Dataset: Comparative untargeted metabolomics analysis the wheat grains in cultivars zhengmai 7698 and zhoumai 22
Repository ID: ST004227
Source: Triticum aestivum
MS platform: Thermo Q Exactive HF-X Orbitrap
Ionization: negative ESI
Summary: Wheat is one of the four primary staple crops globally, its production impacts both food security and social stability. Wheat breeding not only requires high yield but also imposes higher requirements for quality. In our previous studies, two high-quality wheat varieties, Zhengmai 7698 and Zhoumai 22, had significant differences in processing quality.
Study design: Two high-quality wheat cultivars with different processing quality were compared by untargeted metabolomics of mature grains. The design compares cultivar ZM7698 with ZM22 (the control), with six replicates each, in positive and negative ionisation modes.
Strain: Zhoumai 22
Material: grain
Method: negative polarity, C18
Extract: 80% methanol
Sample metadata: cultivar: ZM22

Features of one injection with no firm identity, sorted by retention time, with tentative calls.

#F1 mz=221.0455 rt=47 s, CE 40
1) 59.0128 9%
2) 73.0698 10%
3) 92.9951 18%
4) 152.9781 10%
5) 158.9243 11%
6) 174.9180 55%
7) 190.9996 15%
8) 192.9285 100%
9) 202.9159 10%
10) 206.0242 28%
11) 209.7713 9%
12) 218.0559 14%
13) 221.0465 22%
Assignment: Ion formula probably C11H9O5-. Some main peaks are unassigned, so the spectrum may be mixed. The spectrum may be mixed.

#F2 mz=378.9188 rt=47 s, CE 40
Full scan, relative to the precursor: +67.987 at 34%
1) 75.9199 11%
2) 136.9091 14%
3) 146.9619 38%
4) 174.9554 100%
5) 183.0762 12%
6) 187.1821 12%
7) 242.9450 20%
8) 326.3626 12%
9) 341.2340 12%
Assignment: Reads as inorganic or metal-containing ion. This scan alone may not settle the call. Confidence 0.78.

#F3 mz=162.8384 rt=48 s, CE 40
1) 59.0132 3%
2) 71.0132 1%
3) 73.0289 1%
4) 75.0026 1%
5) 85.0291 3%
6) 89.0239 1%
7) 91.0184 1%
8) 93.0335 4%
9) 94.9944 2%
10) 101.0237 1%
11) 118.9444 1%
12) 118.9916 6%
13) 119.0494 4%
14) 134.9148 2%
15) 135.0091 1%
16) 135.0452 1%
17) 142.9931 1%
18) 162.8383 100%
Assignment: Formula: undetermined. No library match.
